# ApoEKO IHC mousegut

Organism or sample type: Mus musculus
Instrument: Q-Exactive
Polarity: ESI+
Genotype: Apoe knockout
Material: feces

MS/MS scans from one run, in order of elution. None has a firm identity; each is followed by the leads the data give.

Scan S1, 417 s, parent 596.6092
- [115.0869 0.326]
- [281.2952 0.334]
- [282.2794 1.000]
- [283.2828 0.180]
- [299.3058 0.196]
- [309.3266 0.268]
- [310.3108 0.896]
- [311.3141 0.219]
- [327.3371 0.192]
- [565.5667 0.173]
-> Best ion formula, uncertain: C37H78N3O2+. Confidence 0.53.
Peak formulas, by exact mass: 115.0869 = C5H11N2O+; 281.2952 = C18H37N2+; 282.2794 = C18H36NO+; 299.3058 = C18H39N2O+; 309.3266 = C20H41N2+; 310.3108 = C20H40NO+; 327.3371 = C20H43N2O+; 565.5667 = C36H73N2O2+ (CH5N lost)
Chance of each structure for C37H74N2O2 [M+NH4]+: N-[2-(heptadecanoylamino)ethyl]octadecanamide, CCCCCCCCCCCCCCCCCC(=O)NCCNC(=O)CCCCCCCCCCCCCCCC: 0.50; not listed: 0.50

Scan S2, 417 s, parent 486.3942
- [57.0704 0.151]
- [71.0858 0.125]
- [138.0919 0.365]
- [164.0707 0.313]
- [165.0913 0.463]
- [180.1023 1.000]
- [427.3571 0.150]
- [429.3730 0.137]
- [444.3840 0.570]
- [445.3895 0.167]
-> Ion C31H52NO3+, likely [M+H]+ of C31H51NO3; structure open. Confidence 0.73.
Peak formulas, by exact mass: 57.0704 = C4H9+; 71.0858 = C5H11+; 138.0919 = C8H12NO+; 164.0707 = C9H10NO2+; 165.0913 = C10H13O2+; 180.1023 = C10H14NO2+; 427.3571 = C29H47O2+ (C2H5NO lost); 429.3730 = C29H49O2+ (C2H3NO lost); 444.3840 = C29H50NO2+ (C2H2O lost)

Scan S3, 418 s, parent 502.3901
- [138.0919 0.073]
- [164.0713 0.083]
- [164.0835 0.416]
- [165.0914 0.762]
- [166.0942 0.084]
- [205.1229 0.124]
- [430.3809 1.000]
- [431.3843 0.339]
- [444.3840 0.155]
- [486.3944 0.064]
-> Best ion formula, uncertain: C31H52NO4+. Confidence 0.58.
Peak formulas, by exact mass: 138.0919 = C8H12NO+; 164.0713 = C9H10NO2+; 164.0835 = C10H12O2+•; 165.0914 = C10H13O2+; 205.1229 = C13H17O2+; 430.3809 = C29H50O2+•; 444.3840 = C29H50NO2+ (C2H2O2 lost)

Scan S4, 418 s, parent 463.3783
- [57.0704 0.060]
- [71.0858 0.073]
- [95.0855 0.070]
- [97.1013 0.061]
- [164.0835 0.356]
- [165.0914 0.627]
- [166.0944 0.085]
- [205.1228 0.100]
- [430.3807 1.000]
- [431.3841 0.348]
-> Best ion formula, uncertain: C29H51O4+. Another ion of the same compound would help confirm this.

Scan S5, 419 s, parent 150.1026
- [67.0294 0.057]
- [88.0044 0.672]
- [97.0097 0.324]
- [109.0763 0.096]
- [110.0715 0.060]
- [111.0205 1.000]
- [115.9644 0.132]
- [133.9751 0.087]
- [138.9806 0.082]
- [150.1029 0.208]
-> Best ion formula, uncertain: C8H12N3+. This spectrum alone may not be enough to confirm it. Much of the strong signal is not assigned to this ion.

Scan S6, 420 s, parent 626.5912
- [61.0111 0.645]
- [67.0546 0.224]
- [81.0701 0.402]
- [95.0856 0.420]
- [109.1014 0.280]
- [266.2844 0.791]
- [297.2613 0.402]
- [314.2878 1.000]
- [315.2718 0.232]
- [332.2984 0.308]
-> Best ion formula, uncertain: C39H80NO2S+. Confidence 0.59.
Peak formulas, by exact mass: 61.0111 = C2H5S+; 67.0546 = C5H7+; 81.0701 = C6H9+; 95.0856 = C7H11+; 109.1014 = C8H13+; 266.2844 = C18H36N+; 297.2613 = C19H37S+; 314.2878 = C19H40NS+; 315.2718 = C19H39OS+; 332.2984 = C19H42NOS+
Chance of each structure for C39H79NO2S [M+H]+: CCCCCCCCCCCCCCCCCCCC(=O)NC(CSC)C(O)CCCCCCCCCCCCCCC (in silico): 0.12; not listed: 0.88

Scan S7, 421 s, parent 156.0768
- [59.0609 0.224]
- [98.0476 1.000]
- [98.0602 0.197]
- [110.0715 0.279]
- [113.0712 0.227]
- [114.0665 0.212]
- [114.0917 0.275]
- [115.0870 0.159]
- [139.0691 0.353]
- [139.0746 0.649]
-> Ion C6H10N3O2+, likely [M+H]+ of C6H9N3O2; structure open. Confidence 0.71.
Peak formulas, by exact mass: 59.0609 = C2H7N2+ (C4H3NO2 lost); 98.0602 = C5H8NO+ (CH2N2O lost); 110.0715 = C5H8N3+ (CH2O2 lost); 113.0712 = C5H9N2O+ (HNCO lost); 114.0665 = C4H8N3O+ (C2H2O lost); 139.0746 = C6H9N3O+•

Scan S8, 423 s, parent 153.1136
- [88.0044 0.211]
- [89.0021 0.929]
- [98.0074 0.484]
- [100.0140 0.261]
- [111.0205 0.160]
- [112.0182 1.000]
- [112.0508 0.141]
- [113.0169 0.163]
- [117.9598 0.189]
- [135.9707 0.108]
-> Best ion formula, uncertain: C7H13N4+. Another ion of the same compound would help confirm this. Much of the strong signal is not assigned to this ion.

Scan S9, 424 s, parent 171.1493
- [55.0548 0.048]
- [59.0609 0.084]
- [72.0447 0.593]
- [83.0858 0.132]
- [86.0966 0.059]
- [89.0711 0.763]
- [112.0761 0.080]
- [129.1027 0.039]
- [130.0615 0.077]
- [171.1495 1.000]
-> Ion C9H19N2O+, likely [M+H]+ of C9H18N2O; structure open. Confidence 0.88.
Peak formulas, by exact mass: 55.0548 = C4H7+; 59.0609 = C2H7N2+; 72.0447 = C3H6NO+ (C6H13N lost); 83.0858 = C6H11+ (C3H8N2O lost); 86.0966 = C5H12N+ (C4H7NO lost); 89.0711 = C3H9N2O+ (C6H10 lost); 112.0761 = C6H10NO+ (C3H9N lost); 129.1027 = C6H13N2O+ (C3H6 lost); 171.1495 = precursor
Chance of each structure for C9H18N2O [M+H]+: 3-Cyclohexyl-1,1-dimethylurea, CN(C)C(=O)NC1CCCCC1: 0.27; not listed: 0.73

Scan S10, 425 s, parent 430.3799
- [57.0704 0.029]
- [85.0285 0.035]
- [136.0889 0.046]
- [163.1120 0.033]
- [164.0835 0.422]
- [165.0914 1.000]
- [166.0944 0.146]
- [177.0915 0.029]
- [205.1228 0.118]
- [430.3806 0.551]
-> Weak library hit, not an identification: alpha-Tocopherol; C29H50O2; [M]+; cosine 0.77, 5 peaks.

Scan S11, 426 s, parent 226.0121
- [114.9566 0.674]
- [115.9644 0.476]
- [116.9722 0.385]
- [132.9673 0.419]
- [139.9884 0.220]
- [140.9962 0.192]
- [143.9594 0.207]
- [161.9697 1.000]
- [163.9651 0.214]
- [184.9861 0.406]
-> Likely inorganic or metal-containing ion. Confidence 0.80.

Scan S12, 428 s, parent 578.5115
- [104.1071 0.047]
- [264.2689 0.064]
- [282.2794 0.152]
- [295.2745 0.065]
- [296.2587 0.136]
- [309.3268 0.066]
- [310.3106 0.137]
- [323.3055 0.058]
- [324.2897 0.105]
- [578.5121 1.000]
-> A weak lead: Cer 34:0;O3, C34H69NO4, [M+Na]+. Another ion of the same compound would help confirm this. Confidence 0.60.
Peak formulas, by exact mass: 104.1071 = C5H14NO+; 264.2689 = C18H34N+; 282.2794 = C18H36NO+; 296.2587 = C18H34NO2+; 310.3106 = C20H40NO+; 324.2897 = C20H38NO2+; 578.5121 = precursor

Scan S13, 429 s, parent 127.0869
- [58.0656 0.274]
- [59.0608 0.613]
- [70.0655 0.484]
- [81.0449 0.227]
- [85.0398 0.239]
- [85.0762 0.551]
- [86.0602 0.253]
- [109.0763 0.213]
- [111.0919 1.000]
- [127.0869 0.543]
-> Ion C6H11N2O+, likely [M+H]+ of C6H10N2O; structure open. Confidence 0.83.
Peak formulas, by exact mass: 58.0656 = C3H8N+ (C3H3NO lost); 59.0608 = C2H7N2+ (C4H4O lost); 70.0655 = C4H8N+ (C2H3NO lost); 81.0449 = C4H5N2+ (C2H6O lost); 85.0398 = C3H5N2O+ (C3H6 lost); 85.0762 = C4H9N2+ (C2H2O lost); 86.0602 = C4H8NO+ (C2H3N lost); 109.0763 = C6H9N2+ (H2O lost); 127.0869 = precursor

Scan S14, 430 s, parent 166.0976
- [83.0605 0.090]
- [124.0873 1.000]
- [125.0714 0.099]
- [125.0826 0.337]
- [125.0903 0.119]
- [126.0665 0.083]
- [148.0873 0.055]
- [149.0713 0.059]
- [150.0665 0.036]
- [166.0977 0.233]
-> Ion C8H12N3O+, likely [M+H]+ of C8H11N3O; structure open. Confidence 0.89.
Peak formulas, by exact mass: 83.0605 = C4H7N2+ (C4H5NO lost); 124.0873 = C6H10N3+ (C2H2O lost); 125.0714 = C6H9N2O+ (C2H3N lost); 126.0665 = C5H8N3O+ (C3H4 lost); 148.0873 = C8H10N3+ (H2O lost); 149.0713 = C8H9N2O+ (NH3 lost); 166.0977 = precursor
Chance of each structure for C8H11N3O [M+H]+: N-(2,5-dimethylpyrimidin-4-yl)acetamide, CC(=O)Nc1nc(C)ncc1C (in silico): 0.09; CC(=O)Nc1cnc(C)nc1C (in silico): 0.04; CC(=O)Nc1nc(C)cnc1C (in silico): 0.04; not listed: 0.83

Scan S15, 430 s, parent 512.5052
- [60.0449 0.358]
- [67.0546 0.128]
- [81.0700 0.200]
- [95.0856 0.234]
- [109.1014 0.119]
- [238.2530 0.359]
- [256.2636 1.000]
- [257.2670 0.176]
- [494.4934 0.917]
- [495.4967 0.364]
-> A weak lead: Cer 32:0;O2, C32H65NO3, [M+H]+. Confidence 0.51.
Peak formulas, by exact mass: 60.0449 = C2H6NO+; 67.0546 = C5H7+; 81.0700 = C6H9+; 95.0856 = C7H11+; 109.1014 = C8H13+; 238.2530 = C16H32N+; 256.2636 = C16H34NO+; 494.4934 = C32H64NO2+ (H2O lost)

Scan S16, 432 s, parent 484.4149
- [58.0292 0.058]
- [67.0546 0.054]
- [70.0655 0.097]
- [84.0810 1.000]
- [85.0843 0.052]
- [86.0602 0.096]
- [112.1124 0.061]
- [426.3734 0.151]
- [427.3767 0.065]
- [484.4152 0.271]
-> [M+H]+ of C32H53NO2; best candidate, uncertain: CC(=O)OC1CCC2(C)C3=C(CCC2C1(C)C)C1(C)CCC(C(C)CCC2NC2(C)C)C1(C)CC3. Confidence 0.55.
Peak formulas, by exact mass: 58.0292 = C2H4NO+; 67.0546 = C5H7+; 70.0655 = C4H8N+; 84.0810 = C5H10N+; 86.0602 = C4H8NO+; 112.1124 = C7H14N+; 426.3734 = C29H48NO+ (C3H6O lost); 484.4152 = precursor
Chance of each structure for C32H53NO2 [M+H]+: CC(=O)OC1CCC2(C)C3=C(CCC2C1(C)C)C1(C)CCC(C(C)CCC2NC2(C)C)C1(C)CC3: 0.55; not listed: 0.45

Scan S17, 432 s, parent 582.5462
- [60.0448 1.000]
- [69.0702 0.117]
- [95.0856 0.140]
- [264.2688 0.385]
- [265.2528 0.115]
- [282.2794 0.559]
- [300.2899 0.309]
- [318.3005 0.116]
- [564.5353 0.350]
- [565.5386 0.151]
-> A weak lead: Cer 36:1;O3, C36H71NO4, [M+H]+. Confidence 0.63.
Peak formulas, by exact mass: 60.0448 = C2H6NO+; 69.0702 = C5H9+; 95.0856 = C7H11+; 264.2688 = C18H34N+; 265.2528 = C18H33O+; 282.2794 = C18H36NO+; 300.2899 = C18H38NO2+; 318.3005 = C18H40NO3+; 564.5353 = C36H70NO3+ (H2O lost)

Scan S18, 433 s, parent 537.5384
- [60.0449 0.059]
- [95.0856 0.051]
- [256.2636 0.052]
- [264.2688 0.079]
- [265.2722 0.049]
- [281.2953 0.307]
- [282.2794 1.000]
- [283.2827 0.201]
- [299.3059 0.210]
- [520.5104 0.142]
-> [M+H]+ of C34H68N2O2; a weak lead is N-[2-(hexadecanoylamino)ethyl]hexadecanamide, CCCCCCCCCCCCCCCC(=O)NCCNC(=O)CCCCCCCCCCCCCCC or something close to it. Likely class: Fatty Acyls. Confidence 0.65.
Peak formulas, by exact mass: 60.0449 = C2H6NO+; 95.0856 = C7H11+; 256.2636 = C16H34NO+; 264.2688 = C18H34N+; 281.2953 = C18H37N2+; 282.2794 = C18H36NO+; 299.3059 = C18H39N2O+; 520.5104 = C34H66NO2+ (NH3 lost)
Chance of each structure for C34H68N2O2 [M+H]+: N-[2-(hexadecanoylamino)ethyl]hexadecanamide, CCCCCCCCCCCCCCCC(=O)NCCNC(=O)CCCCCCCCCCCCCCC: 0.65; not listed: 0.35

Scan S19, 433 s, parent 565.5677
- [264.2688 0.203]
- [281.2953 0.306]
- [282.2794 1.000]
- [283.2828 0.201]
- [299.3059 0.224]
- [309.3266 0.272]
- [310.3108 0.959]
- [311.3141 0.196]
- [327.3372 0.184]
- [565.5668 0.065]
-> Likely N-[2-(hexadecanoylamino)ethyl]octadecanamide, CCCCCCCCCCCCCCCCCC(=O)NCCNC(=O)CCCCCCCCCCCCCCC or a close isomer (C36H72N2O2, [M+H]+). Likely class: Fatty Acyls. Confidence 0.73.
Peak formulas, by exact mass: 264.2688 = C18H34N+; 281.2953 = C18H37N2+; 282.2794 = C18H36NO+; 299.3059 = C18H39N2O+; 309.3266 = C20H41N2+; 310.3108 = C20H40NO+; 327.3372 = C20H43N2O+; 565.5668 = precursor
Chance of each structure for C36H72N2O2 [M+H]+: N-[2-(hexadecanoylamino)ethyl]octadecanamide, CCCCCCCCCCCCCCCCCC(=O)NCCNC(=O)CCCCCCCCCCCCCCC: 0.73; not listed: 0.27

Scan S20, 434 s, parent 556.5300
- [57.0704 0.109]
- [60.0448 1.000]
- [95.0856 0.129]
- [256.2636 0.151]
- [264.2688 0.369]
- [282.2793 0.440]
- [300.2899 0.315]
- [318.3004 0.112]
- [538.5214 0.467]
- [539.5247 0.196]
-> Likely the lipid Cer 34:0;O3 (C34H69NO4, [M+H]+). Confidence 0.71.
Peak formulas, by exact mass: 57.0704 = C4H9+; 60.0448 = C2H6NO+; 95.0856 = C7H11+; 256.2636 = C16H34NO+; 264.2688 = C18H34N+; 282.2793 = C18H36NO+; 300.2899 = C18H38NO2+; 318.3004 = C18H40NO3+; 538.5214 = C34H68NO3+ (H2O lost)

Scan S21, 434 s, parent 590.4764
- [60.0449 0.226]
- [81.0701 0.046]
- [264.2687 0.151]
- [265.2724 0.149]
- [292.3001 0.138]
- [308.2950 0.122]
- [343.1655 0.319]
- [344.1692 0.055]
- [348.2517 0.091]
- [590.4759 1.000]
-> The ion is C34H65NNaO5+. Likely class: Carboxylic acids and derivatives. Another ion of the same compound would help confirm this. Confidence 0.96.
Peak formulas, by exact mass: 60.0449 = C2H6NO+; 81.0701 = C6H9+; 264.2687 = C18H34N+; 292.3001 = C20H38N+; 308.2950 = C20H38NO+; 348.2517 = C19H35NNaO3+; 590.4759 = precursor

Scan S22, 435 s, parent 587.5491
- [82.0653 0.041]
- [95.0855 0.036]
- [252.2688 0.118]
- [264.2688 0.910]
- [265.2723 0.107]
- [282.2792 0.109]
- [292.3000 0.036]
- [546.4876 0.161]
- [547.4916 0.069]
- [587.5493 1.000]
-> [M+Na]+ of C36H72N2O2; a weak lead is N-[2-(hexadecanoylamino)ethyl]octadecanamide, CCCCCCCCCCCCCCCCCC(=O)NCCNC(=O)CCCCCCCCCCCCCCC or something close to it. Another ion of the same compound would help confirm this. Confidence 0.69.
Peak formulas, by exact mass: 82.0653 = C5H8N+; 252.2688 = C17H34N+; 264.2688 = C18H34N+; 282.2792 = C18H36NO+; 587.5493 = precursor

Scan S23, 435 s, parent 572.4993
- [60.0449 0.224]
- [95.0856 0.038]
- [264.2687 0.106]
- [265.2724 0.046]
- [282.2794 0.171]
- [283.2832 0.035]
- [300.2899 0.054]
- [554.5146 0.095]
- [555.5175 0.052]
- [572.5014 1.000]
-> A weak lead: Cer 35:2;O2, C35H67NO3, [M+Na]+. Another ion of the same compound would help confirm this. Confidence 0.66.
Peak formulas, by exact mass: 60.0449 = C2H6NO+; 95.0856 = C7H11+; 264.2687 = C18H34N+; 282.2794 = C18H36NO+; 300.2899 = C18H38NO2+; 572.5014 = precursor

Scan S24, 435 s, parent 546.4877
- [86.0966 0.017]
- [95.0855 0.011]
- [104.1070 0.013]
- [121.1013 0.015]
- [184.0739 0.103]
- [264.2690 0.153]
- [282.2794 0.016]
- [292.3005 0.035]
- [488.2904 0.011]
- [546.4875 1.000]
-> Low-mass fragments fit 121.1013 C9H13+, 104.1070 C5H14NO+, 95.0855 C7H11+, 86.0966 C5H12N+.

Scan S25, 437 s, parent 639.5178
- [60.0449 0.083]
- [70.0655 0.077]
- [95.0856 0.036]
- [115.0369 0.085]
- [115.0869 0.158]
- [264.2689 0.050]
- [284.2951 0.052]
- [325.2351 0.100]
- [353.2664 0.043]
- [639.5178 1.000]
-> Low-mass fragments fit 115.0869 C5H11N2O+, 95.0856 C7H11+, 70.0655 C4H8N+, 60.0449 C2H6NO+.

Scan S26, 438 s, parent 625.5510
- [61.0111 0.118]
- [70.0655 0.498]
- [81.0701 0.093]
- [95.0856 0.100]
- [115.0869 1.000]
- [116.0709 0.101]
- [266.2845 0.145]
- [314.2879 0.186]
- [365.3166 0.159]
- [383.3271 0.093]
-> [M+H]+ of C37H72N2O5; a weak lead is CCCCCCCCCCCCCCCCCC(=O)OC(CCCCCC)CCCCCCC(=O)NC(CCCN)C(=O)O or something close to it. Likely class: Carboxylic acids and derivatives. Confidence 0.52.
Peak formulas, by exact mass: 70.0655 = C4H8N+; 81.0701 = C6H9+; 95.0856 = C7H11+; 115.0869 = C5H11N2O+; 116.0709 = C5H10NO2+; 266.2845 = C18H36N+; 365.3166 = C22H41N2O2+; 383.3271 = C22H43N2O3+

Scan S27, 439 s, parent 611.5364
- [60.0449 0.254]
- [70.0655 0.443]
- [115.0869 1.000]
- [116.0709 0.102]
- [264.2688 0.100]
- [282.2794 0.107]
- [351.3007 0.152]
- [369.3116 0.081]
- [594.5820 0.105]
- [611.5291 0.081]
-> [M+H]+ of C36H70N2O5; a weak lead is 5-amino-2-(9-tridecanoyloxyoctadecanoylamino)pentanoic acid, CCCCCCCCCCCCC(=O)OC(CCCCCCCCC)CCCCCCCC(=O)NC(CCCN)C(=O)O or something close to it. Likely class: Carboxylic acids and derivatives. Confidence 0.52.
Peak formulas, by exact mass: 60.0449 = C2H6NO+; 70.0655 = C4H8N+; 115.0869 = C5H11N2O+; 116.0709 = C5H10NO2+; 264.2688 = C18H34N+; 282.2794 = C18H36NO+; 351.3007 = C21H39N2O2+; 369.3116 = C21H41N2O3+

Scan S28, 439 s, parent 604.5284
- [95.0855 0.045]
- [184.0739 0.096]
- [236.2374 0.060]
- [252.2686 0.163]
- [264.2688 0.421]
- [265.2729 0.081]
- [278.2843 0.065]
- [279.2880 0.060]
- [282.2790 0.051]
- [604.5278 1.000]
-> Likely the lipid Cer 36:1;O3 (C36H71NO4, [M+Na]+). Another ion of the same compound would help confirm this. Confidence 0.76.
Peak formulas, by exact mass: 95.0855 = C7H11+; 236.2374 = C16H30N+; 252.2686 = C17H34N+; 264.2688 = C18H34N+; 278.2843 = C19H36N+; 282.2790 = C18H36NO+; 604.5278 = precursor

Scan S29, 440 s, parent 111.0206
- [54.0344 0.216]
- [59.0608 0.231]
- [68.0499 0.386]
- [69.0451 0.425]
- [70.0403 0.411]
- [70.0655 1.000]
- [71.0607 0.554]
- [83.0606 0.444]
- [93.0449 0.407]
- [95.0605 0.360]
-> No annotation.

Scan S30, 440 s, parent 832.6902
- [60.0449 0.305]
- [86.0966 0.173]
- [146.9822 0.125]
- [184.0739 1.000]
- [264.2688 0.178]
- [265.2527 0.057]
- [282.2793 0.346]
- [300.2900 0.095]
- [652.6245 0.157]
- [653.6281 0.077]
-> Low-mass fragments fit 86.0966 C5H12N+, 60.0449 C2H6NO+.

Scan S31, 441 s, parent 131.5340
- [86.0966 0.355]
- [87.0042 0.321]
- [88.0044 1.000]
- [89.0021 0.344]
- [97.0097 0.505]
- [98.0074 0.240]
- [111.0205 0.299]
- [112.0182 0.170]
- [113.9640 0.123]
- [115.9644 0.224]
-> Unknown.

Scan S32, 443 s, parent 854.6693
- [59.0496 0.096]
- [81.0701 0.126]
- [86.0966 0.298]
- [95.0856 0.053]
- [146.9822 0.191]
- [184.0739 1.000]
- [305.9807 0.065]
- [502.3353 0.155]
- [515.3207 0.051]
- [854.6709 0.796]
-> Low-mass fragments fit 95.0856 C7H11+, 86.0966 C5H12N+, 81.0701 C6H9+, 59.0496 C3H7O+.

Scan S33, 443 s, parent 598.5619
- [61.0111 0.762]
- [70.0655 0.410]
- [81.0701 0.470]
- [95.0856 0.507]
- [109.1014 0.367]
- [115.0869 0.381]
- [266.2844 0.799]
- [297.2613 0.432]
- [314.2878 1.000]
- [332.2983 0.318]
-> Best ion formula, uncertain: C37H76NO2S+. Confidence 0.62.
Peak formulas, by exact mass: 61.0111 = C2H5S+; 70.0655 = C4H8N+; 81.0701 = C6H9+; 95.0856 = C7H11+; 109.1014 = C8H13+; 266.2844 = C18H36N+; 297.2613 = C19H37S+; 314.2878 = C19H40NS+; 332.2983 = C19H42NOS+

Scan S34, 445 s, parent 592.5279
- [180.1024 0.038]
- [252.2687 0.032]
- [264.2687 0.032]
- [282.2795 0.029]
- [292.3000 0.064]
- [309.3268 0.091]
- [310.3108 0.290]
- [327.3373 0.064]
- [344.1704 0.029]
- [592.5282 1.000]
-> Likely the lipid Cer 35:0;O3 (C35H71NO4, [M+Na]+). Another ion of the same compound would help confirm this. Confidence 0.89.
Peak formulas, by exact mass: 252.2687 = C17H34N+; 264.2687 = C18H34N+; 282.2795 = C18H36NO+; 292.3000 = C20H38N+; 310.3108 = C20H40NO+; 592.5282 = precursor
